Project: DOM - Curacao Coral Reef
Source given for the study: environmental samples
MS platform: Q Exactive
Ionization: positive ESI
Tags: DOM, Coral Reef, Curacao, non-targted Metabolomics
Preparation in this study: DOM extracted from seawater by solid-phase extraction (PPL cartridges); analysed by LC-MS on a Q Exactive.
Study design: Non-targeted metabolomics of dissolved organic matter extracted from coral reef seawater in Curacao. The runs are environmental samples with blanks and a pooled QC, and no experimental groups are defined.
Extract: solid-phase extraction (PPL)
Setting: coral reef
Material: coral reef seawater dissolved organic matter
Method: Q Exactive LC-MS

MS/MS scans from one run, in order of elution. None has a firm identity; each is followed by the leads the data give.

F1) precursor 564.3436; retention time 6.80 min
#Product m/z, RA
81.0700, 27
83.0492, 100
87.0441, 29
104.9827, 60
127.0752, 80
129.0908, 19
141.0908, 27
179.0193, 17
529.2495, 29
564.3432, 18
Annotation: Best ion formula, uncertain: C33H46N3O5+.
Peak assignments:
  564.3432 C33H46N3O5+ precursor
  141.0908 C8H13O2+
  129.0908 C7H13O2+
  127.0752 C7H11O2+
  104.9827 C2HO5+
  87.0441 C4H7O2+
  83.0492 C5H7O+
  81.0700 C6H9+

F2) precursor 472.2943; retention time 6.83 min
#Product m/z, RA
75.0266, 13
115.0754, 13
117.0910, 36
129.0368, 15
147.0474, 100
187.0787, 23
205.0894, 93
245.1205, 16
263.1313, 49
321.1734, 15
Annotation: Best ion formula, uncertain: C21H46NO8S+.
Peak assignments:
  245.1205 C12H21O3S+
  205.0894 C9H17O3S+
  187.0787 C9H15O2S+
  147.0474 C6H11O2S+
  129.0368 C6H9OS+
  117.0910 C6H13O2+
  115.0754 C6H11O2+
  75.0266 C3H7S+

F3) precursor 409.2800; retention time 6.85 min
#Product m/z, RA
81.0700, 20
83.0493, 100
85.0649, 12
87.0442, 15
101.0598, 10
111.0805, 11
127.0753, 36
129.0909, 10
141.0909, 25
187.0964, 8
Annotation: Ion C20H41O8+, likely [M+H]+ of C20H40O8; structure open.
Peak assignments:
  187.0964 C9H15O4+
  141.0909 C8H13O2+
  129.0909 C7H13O2+
  127.0753 C7H11O2+
  111.0805 C7H11O+
  101.0598 C5H9O2+
  87.0442 C4H7O2+
  85.0649 C5H9O+
  83.0493 C5H7O+
  81.0700 C6H9+

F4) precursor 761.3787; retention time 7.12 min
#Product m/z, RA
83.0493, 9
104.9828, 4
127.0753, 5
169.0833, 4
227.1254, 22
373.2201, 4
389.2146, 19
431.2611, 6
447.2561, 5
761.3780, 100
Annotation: Small ions: 83.0493 C5H7O+.

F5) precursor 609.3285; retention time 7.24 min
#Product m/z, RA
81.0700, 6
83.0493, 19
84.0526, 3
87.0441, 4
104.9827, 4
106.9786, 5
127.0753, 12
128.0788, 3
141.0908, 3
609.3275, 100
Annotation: Small ions: 87.0441 C4H7O2+, 83.0493 C5H7O+, 81.0700 C6H9+.

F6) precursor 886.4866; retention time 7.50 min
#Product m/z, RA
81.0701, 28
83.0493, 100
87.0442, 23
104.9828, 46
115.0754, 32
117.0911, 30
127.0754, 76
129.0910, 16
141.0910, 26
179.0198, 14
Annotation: Small ions: 141.0910 C8H13O2+, 129.0910 C7H13O2+, 127.0754 C7H11O2+, 117.0911 C6H13O2+, 115.0754 C6H11O2+, 87.0442 C4H7O2+, 83.0493 C5H7O+, 81.0701 C6H9+.

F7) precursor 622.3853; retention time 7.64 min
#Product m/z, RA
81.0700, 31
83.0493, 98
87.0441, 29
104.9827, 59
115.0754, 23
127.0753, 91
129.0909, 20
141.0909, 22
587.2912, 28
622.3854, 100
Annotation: Small ions: 115.0754 C6H11O2+, 87.0441 C4H7O2+, 83.0493 C5H7O+, 81.0700 C6H9+. Tentative formulas, best first: C36H52N3O6+ 0.17.

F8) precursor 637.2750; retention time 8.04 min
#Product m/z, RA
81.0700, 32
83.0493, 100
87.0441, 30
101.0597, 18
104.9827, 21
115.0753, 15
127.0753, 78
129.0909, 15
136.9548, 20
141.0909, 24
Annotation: Small ions: 101.0597 C5H9O2+, 87.0441 C4H7O2+, 83.0493 C5H7O+, 81.0700 C6H9+.

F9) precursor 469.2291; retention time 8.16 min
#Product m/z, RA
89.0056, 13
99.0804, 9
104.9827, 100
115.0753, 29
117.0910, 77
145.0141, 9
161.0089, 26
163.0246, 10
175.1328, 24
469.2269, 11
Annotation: Unassigned.

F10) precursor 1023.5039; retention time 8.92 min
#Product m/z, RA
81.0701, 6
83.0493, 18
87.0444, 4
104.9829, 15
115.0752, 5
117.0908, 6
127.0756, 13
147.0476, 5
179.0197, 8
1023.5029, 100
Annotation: Small ions: 127.0756 C7H11O2+, 87.0444 C4H7O2+, 83.0493 C5H7O+, 81.0701 C6H9+.

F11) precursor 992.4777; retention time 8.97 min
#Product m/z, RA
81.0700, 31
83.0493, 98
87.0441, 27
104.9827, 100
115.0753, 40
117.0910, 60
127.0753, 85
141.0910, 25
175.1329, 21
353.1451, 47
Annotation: Small ions: 87.0441 C4H7O2+, 83.0493 C5H7O+, 81.0700 C6H9+.

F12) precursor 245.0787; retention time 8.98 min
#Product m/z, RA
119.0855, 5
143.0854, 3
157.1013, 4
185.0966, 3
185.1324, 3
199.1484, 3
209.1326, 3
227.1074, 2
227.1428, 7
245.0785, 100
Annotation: Best ion formula, uncertain: C12H14NaO4+.
Peak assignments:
  245.0785 C12H14NaO4+ precursor
  143.0854 C11H11+
  119.0855 C9H11+

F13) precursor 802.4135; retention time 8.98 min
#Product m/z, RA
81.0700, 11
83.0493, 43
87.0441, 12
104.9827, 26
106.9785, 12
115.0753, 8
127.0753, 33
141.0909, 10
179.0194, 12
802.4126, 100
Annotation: Small ions: 87.0441 C4H7O2+, 83.0493 C5H7O+, 81.0700 C6H9+.

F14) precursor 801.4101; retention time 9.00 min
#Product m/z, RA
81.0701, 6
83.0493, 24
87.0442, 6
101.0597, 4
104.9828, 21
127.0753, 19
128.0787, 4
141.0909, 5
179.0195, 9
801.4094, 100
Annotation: Small ions: 101.0597 C5H9O2+, 87.0442 C4H7O2+, 83.0493 C5H7O+, 81.0701 C6H9+.

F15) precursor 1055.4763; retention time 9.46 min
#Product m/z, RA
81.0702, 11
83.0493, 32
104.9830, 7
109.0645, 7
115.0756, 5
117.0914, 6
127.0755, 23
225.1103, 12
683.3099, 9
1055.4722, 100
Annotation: Small ions: 127.0755 C7H11O2+, 117.0914 C6H13O2+, 115.0756 C6H11O2+, 83.0493 C5H7O+, 81.0702 C6H9+.
